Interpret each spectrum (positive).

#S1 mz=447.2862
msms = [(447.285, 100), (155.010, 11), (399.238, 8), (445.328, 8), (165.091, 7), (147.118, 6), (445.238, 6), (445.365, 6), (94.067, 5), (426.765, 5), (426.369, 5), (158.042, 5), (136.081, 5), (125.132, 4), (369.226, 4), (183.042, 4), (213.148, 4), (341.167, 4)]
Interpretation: Tentative composition C28H40NaO3+. This ion alone may not settle the call. tR 11.2 min.

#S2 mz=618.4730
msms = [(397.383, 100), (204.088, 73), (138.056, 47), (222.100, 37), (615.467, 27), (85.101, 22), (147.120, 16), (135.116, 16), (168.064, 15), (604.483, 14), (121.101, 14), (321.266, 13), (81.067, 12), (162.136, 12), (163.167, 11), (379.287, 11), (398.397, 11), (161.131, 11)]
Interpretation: Tentative composition C37H64NO6+. tR 11.1 min.

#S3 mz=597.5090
msms = [(299.257, 100, "C18H35O3+"), (253.216, 26, "C16H29O2+"), (235.204, 21), (217.195, 21, "C16H25+"), (597.509, 13, "precursor"), (121.102, 9), (300.262, 8), (135.116, 7, "C10H15+"), (81.070, 6, "C6H9+"), (133.100, 5), (151.148, 4, "C11H19+"), (111.117, 4, "C8H15+"), (137.130, 4)]
Interpretation: Tentative composition C36H69O6+. tR 11.6 min.

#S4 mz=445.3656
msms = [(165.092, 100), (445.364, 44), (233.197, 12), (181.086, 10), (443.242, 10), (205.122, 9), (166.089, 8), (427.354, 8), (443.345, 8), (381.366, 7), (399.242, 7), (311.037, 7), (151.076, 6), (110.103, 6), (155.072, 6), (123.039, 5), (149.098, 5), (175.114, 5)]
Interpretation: Tentative composition C29H49O3+. This scan alone may not settle the call. tR 11.3 min.

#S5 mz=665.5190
msms = [(524.505, 100, "C33H66NO3+"), (665.523, 39, "precursor"), (522.487, 33, "C33H64NO3+"), (525.506, 31), (663.503, 24), (523.487, 19), (312.290, 8, "C19H38NO2+"), (526.507, 8), (506.491, 7, "C33H64NO2+"), (252.270, 5), (308.290, 4)]
Interpretation: A weak lead: PE-Cer 33:0;O3, C35H73N2O7P, [M+H]+. tR 11.0 min.

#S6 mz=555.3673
msms = [(197.081, 100, "C10H13O4+"), (555.369, 47, "precursor"), (237.114, 27), (537.361, 19), (538.365, 13, "C34H50O5+•"), (553.349, 13), (232.099, 11), (113.059, 11, "C6H9O2+"), (519.353, 11), (359.298, 10), (356.152, 10), (552.355, 10), (195.098, 10), (317.244, 10), (399.241, 10), (177.127, 10, "C12H17O+"), (425.258, 10), (243.141, 9)]
Interpretation: Tentative composition C34H51O6+. tR 11.0 min.

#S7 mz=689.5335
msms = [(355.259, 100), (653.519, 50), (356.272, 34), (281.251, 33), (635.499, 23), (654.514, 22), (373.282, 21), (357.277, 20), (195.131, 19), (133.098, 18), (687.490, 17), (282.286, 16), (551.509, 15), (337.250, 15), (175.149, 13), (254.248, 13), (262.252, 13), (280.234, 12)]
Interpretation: No confident match or formula. tR 11.0 min.

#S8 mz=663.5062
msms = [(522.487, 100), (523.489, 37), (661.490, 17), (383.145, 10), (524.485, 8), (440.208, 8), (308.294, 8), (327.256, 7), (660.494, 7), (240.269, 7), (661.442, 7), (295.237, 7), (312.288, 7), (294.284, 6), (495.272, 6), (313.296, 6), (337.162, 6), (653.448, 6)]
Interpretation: Losses from the precursor: C2H8NO4P to 522.487. tR 11.2 min.

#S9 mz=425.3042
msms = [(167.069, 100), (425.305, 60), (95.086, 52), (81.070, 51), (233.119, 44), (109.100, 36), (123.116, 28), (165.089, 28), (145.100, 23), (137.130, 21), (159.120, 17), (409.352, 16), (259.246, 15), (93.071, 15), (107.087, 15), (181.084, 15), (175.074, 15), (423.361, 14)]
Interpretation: Tentative composition C28H41O3+. This scan alone may not settle the call. tR 11.2 min.

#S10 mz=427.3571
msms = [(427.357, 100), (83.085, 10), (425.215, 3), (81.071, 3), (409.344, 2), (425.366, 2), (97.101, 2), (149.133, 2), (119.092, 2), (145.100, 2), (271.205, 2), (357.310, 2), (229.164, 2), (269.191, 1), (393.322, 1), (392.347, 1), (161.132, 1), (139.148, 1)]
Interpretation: Ion formula C29H47O2+; adduct and structure open. tR 11.6 min.

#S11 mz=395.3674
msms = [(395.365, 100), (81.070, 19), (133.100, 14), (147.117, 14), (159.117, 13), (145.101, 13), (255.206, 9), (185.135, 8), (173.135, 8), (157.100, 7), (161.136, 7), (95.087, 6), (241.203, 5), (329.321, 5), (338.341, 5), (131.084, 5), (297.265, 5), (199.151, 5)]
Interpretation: Small ions: 147.117 C11H15+, 145.101 C11H13+, 81.070 C6H9+. tR 11.6 min.

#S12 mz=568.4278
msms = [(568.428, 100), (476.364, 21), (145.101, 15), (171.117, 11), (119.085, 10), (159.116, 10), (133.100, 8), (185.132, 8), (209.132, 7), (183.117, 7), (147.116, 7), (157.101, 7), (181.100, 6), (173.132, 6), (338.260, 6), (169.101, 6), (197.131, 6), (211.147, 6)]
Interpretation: Small ions: 173.132 C13H17+, 171.117 C13H15+, 169.101 C13H13+, 159.116 C12H15+, 157.101 C12H13+, 147.116 C11H15+, 145.101 C11H13+. tR 11.5 min.

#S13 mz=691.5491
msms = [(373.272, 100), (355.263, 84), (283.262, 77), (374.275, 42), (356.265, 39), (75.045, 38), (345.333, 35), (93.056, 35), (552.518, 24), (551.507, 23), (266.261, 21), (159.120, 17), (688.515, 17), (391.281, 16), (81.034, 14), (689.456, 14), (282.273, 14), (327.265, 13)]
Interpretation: Tentative composition C42H75O7+. This scan alone may not settle the call. tR 11.2 min.

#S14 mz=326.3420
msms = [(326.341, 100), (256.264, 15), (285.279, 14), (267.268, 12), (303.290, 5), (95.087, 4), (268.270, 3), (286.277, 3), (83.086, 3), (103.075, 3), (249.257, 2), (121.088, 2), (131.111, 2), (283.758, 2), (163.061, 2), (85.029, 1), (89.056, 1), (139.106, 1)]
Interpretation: Tentative composition C21H44NO+. tR 11.2 min.

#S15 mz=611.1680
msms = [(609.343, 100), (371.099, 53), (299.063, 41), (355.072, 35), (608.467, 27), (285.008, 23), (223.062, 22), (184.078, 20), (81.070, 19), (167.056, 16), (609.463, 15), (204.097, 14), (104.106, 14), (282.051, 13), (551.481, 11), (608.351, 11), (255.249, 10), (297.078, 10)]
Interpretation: Small ions: 167.056 C6H7N4O2+, 104.106 C5H14NO+, 81.070 C6H9+. tR 11.4 min.

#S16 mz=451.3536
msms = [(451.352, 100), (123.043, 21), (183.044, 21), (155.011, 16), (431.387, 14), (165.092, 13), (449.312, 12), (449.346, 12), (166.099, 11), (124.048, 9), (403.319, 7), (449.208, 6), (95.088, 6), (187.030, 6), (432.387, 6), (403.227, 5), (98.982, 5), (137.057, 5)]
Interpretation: Ion formula C29H48NaO2+; adduct and structure open. This ion alone may not settle the call. tR 11.3 min.

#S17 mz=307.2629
msms = [(307.264, 100, "precursor"), (95.086, 53, "C7H11+"), (109.100, 35, "C8H13+"), (137.133, 31, "C10H17+"), (123.115, 22), (261.224, 19), (121.102, 18), (243.208, 17), (81.070, 16, "C6H9+"), (151.149, 15, "C11H19+"), (163.111, 10, "C11H15O+"), (211.168, 10, "C13H23O2+ (loss of C7H12)"), (305.151, 10), (305.214, 9), (161.137, 8), (169.127, 7), (217.195, 6, "C16H25+ (loss of C4H10O2)"), (223.173, 6)]
Interpretation: A weak lead: FA 18:3 ethyl ester, C20H34O2, [M+H]+. tR 11.2 min.

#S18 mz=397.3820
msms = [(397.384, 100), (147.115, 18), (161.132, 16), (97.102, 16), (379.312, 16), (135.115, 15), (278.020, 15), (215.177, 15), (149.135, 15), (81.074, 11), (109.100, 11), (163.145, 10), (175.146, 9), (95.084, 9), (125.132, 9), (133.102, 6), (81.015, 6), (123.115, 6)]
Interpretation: Tentative composition C29H49+. tR 11.3 min.

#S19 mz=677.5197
msms = [(536.504, 100, "C34H66NO3+"), (537.503, 57), (538.519, 49, "C34H68NO3+"), (677.521, 28, "precursor"), (539.519, 10), (308.295, 7, "C20H38NO+"), (520.512, 7), (294.278, 5, "C19H36NO+"), (184.072, 5), (495.254, 5), (663.455, 5), (253.214, 4), (327.077, 4), (607.404, 4)]
Interpretation: A weak lead: PE-Cer 34:1;O3, C36H73N2O7P, [M+H]+. tR 11.5 min.

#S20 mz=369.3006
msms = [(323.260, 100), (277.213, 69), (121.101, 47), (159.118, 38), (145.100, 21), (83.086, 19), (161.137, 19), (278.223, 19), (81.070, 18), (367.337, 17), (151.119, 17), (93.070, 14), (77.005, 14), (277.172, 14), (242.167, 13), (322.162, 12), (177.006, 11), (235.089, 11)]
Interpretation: Tentative composition C22H41O4+. This scan alone may not settle the call. tR 11.1 min.

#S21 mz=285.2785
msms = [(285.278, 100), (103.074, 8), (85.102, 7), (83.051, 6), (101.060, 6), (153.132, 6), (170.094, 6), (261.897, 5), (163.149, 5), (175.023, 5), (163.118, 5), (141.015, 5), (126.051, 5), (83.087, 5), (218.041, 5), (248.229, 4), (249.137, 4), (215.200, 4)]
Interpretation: Ion formula C18H37O2+; adduct and structure open. tR 11.3 min.

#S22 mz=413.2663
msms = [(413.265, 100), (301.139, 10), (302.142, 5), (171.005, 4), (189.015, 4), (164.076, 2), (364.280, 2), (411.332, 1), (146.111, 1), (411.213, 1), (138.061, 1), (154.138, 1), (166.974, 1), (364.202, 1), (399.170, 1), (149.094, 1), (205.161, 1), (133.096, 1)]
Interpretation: Ion formula C24H38NaO4+; adduct and structure open. tR 11.6 min.

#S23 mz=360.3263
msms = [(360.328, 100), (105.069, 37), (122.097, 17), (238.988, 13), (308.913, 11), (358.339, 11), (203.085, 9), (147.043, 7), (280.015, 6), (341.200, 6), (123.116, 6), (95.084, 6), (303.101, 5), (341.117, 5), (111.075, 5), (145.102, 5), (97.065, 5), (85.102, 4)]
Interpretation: Likely C16 0 N-Acyl 2-phenylethylamine, CCCCCCCCCCCCCCCC(=O)NCCc1ccccc1 or a close isomer (C24H41NO, [M+H]+). tR 11.1 min.

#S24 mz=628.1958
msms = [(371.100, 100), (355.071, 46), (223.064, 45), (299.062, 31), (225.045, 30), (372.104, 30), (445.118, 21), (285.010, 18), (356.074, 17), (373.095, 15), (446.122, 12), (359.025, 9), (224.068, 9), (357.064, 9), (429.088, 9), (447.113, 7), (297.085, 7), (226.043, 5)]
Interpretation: Reads as siloxane background ion. tR 11.4 min.

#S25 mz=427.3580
msms = [(165.091, 100, "C10H13O2+"), (166.093, 20), (409.350, 12), (425.302, 10), (191.106, 10, "C12H15O2+"), (173.096, 8, "C12H13O+"), (137.098, 8), (95.086, 8, "C7H11+"), (241.156, 7), (425.345, 7), (409.284, 6), (109.101, 5, "C8H13+"), (205.126, 5), (237.096, 5), (410.346, 5), (165.015, 4), (151.148, 4, "C11H19+")]
Interpretation: Tentative composition C29H47O2+. This ion alone may not settle the call. tR 11.1 min.

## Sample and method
Organism or sample type: Mus musculus
Acquired on: Bruker impact HD (Q-TOF)
Time: embryonic day 15.5
Data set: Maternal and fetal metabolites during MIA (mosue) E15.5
